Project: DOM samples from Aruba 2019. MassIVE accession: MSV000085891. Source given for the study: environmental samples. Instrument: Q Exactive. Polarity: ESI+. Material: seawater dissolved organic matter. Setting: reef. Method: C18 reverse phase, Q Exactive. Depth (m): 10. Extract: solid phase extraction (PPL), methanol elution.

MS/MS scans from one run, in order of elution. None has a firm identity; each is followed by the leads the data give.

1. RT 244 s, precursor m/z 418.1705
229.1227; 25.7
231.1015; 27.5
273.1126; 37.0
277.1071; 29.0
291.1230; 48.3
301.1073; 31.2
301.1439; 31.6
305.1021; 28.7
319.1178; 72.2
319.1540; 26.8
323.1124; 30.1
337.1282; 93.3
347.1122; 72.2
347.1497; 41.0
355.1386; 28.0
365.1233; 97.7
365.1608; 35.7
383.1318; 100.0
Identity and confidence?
Likely formula C18H24O10 ([M+NH4]+, ion C18H28NO10+). (p = 0.93).
Peak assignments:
m/z 229.1227 C15H17O2+
m/z 273.1126 C16H17O4+
m/z 277.1071 C15H17O5+
m/z 291.1230 C16H19O5+
m/z 301.1073 C17H17O5+
m/z 305.1021 C16H17O6+
m/z 319.1178 C17H19O6+ loss of CH9NO4
m/z 323.1124 C16H19O7+ loss of C2H9NO3
m/z 337.1282 C17H21O7+ loss of CH7NO3
m/z 347.1122 C18H19O7+ loss of H9NO3
m/z 355.1386 C17H23O8+ loss of CH5NO2
m/z 365.1233 C18H21O8+ loss of 2 H2O + NH3

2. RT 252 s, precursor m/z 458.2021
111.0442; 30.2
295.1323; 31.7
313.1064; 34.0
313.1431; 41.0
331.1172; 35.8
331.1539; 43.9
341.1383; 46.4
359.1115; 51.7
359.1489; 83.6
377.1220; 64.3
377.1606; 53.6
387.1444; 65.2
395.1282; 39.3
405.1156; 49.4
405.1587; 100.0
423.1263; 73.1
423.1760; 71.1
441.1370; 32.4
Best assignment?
Likely formula C21H28O10 ([M+NH4]+, ion C21H32NO10+).

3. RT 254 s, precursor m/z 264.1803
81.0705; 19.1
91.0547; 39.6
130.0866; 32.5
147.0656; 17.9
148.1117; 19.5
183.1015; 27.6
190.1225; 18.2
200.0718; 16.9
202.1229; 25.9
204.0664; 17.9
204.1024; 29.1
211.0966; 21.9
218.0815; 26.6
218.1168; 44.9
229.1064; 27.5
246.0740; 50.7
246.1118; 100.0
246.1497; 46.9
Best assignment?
Tentative composition C12H26NO5+. The call may need more than this one scan.

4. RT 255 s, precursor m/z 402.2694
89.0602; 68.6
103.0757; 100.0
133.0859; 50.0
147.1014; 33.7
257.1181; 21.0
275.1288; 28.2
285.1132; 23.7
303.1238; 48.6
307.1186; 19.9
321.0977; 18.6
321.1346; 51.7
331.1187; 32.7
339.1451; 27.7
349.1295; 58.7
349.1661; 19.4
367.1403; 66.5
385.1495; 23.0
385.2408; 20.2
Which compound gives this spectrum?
Tentatively COCCOCCOCCOCCOCCOCCOCCOCCO or a related isomer (C17H36O9, [M+NH4]+). Some main peaks are unassigned, so the spectrum may be mixed.

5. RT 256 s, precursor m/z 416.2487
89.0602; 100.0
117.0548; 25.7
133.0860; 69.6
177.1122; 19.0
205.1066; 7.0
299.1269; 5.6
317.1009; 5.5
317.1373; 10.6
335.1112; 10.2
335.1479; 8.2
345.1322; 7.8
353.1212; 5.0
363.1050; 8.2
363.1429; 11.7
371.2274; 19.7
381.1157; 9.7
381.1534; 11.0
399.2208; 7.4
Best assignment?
Tentatively COC(=O)COCCOCCOCCOCCOCCOCCOCCO or a related isomer (C17H34O10, [M+NH4]+). (p = 0.52).
Candidates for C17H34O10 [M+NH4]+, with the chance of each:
COC(=O)COCCOCCOCCOCCOCCOCCOCCO: 38%
not listed: 62%
Peak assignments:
m/z 89.0602 C4H9O2+
m/z 117.0548 C5H9O3+
m/z 133.0860 C6H13O3+
m/z 177.1122 C8H17O4+
m/z 205.1066 C9H17O5+
m/z 371.2274 C16H35O9+ loss of CH3NO

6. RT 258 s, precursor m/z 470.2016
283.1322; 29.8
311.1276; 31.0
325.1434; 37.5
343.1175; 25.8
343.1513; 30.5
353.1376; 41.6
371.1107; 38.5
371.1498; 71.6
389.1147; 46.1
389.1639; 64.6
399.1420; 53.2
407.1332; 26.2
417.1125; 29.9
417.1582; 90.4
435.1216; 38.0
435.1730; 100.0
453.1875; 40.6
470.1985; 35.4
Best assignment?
Composition C22H32NO10+; not identified further. A better scan would help confirm this.

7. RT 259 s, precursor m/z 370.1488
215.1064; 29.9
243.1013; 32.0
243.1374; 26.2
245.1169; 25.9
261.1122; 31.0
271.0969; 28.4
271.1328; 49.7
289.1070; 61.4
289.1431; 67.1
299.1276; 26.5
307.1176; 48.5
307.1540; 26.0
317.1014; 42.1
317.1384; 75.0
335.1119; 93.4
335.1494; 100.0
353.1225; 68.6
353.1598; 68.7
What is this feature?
Likely formula C17H20O8 ([M+NH4]+, ion C17H24NO8+).

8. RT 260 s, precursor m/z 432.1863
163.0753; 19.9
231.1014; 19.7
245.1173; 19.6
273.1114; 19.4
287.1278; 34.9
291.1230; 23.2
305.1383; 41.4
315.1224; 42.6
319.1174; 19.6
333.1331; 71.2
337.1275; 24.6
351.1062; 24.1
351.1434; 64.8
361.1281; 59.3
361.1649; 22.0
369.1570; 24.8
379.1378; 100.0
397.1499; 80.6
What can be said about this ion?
Likely formula C19H26O10 ([M+NH4]+, ion C19H30NO10+). (p = 0.97).
Peak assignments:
m/z 163.0753 C10H11O2+
m/z 231.1014 C14H15O3+
m/z 287.1278 C17H19O4+
m/z 291.1230 C16H19O5+
m/z 305.1383 C17H21O5+
m/z 315.1224 C18H19O5+
m/z 319.1174 C17H19O6+
m/z 333.1331 C18H21O6+ loss of CH9NO4
m/z 351.1434 C18H23O7+ loss of CH7NO3
m/z 361.1281 C19H21O7+ loss of H9NO3
m/z 397.1499 C19H25O9+ loss of H2O + NH3

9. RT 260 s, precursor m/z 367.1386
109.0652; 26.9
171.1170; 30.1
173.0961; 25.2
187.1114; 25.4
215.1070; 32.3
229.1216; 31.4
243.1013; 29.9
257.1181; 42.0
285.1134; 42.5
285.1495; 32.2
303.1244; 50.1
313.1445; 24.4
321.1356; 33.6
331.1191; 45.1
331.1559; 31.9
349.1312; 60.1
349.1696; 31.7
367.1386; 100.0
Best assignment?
Likely formula C18H22O8 ([M+H]+, ion C18H23O8+). (p = 0.88).
Peak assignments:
m/z 109.0652 C7H9O+
m/z 171.1170 C13H15+
m/z 173.0961 C12H13O+
m/z 187.1114 C13H15O+
m/z 215.1070 C14H15O2+
m/z 243.1013 C15H15O3+
m/z 257.1181 C16H17O3+
m/z 285.1134 C17H17O4+ loss of CH6O4
m/z 367.1386 C18H23O8+ (precursor)

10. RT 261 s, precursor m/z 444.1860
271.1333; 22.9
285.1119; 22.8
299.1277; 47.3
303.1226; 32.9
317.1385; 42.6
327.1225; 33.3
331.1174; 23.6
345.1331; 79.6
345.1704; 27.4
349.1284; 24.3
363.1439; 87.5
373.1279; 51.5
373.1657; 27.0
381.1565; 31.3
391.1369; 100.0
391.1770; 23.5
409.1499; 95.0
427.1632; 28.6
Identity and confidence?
Likely formula C20H26O10 ([M+NH4]+, ion C20H30NO10+). (p = 0.97).
Peak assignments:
m/z 271.1333 C17H19O3+
m/z 285.1119 C17H17O4+
m/z 299.1277 C18H19O4+
m/z 303.1226 C17H19O5+
m/z 317.1385 C18H21O5+
m/z 327.1225 C19H19O5+
m/z 331.1174 C18H19O6+
m/z 345.1331 C19H21O6+ loss of CH9NO4
m/z 349.1284 C18H21O7+ loss of C2H9NO3
m/z 363.1439 C19H23O7+ loss of CH7NO3
m/z 373.1279 C20H21O7+ loss of H9NO3
m/z 409.1499 C20H25O9+ loss of H2O + NH3

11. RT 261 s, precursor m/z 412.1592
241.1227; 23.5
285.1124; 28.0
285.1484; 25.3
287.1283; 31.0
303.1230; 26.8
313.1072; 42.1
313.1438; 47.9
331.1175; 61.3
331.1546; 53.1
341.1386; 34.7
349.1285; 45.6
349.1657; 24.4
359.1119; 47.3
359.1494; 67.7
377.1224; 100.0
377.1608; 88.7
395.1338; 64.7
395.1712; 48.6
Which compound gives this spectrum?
Likely formula C19H22O9 ([M+NH4]+, ion C19H26NO9+).

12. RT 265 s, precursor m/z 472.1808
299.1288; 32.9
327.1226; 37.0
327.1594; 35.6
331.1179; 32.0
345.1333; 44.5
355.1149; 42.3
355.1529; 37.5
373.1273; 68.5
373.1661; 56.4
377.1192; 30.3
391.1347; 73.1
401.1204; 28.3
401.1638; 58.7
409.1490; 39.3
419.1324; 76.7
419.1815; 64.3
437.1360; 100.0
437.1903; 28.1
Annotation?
Likely formula C21H26O11 ([M+NH4]+, ion C21H30NO11+).

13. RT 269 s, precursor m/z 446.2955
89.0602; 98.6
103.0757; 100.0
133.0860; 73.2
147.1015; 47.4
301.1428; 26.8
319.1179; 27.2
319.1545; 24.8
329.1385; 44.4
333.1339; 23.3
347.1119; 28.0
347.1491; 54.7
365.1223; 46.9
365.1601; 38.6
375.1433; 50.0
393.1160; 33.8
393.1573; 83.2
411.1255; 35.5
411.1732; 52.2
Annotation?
Composition C19H44NO10+; not identified further. A better scan would help confirm this. Some main peaks are unassigned, so the spectrum may be mixed.

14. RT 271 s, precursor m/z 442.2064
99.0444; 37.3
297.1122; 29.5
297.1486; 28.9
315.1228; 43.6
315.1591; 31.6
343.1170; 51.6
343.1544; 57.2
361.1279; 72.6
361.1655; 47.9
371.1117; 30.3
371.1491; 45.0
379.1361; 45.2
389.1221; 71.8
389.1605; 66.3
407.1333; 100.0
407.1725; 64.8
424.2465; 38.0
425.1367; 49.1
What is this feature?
By mass alone: 99.0444 C5H7O2+.

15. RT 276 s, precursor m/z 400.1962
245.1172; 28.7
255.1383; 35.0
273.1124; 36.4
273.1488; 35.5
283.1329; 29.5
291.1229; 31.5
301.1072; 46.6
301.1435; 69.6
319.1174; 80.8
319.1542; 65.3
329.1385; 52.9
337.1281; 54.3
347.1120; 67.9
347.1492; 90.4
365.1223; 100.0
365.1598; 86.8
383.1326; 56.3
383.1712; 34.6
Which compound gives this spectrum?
Likely formula C19H26O8 ([M+NH4]+, ion C19H30NO8+). (p = 0.98).
Peak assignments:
m/z 255.1383 C17H19O2+
m/z 273.1124 C16H17O4+
m/z 273.1488 C17H21O3+
m/z 283.1329 C18H19O3+
m/z 291.1229 C16H19O5+
m/z 301.1072 C17H17O5+ loss of C2H13NO3
m/z 301.1435 C18H21O4+ loss of CH9NO4
m/z 319.1174 C17H19O6+ loss of C2H11NO2
m/z 319.1542 C18H23O5+ loss of CH7NO3
m/z 329.1385 C19H21O5+ loss of H9NO3
m/z 337.1281 C17H21O7+ loss of C2H9NO
m/z 347.1492 C19H23O6+ loss of 2 H2O + NH3
m/z 365.1598 C19H25O7+ loss of H2O + NH3
m/z 383.1712 C19H27O8+ loss of NH3
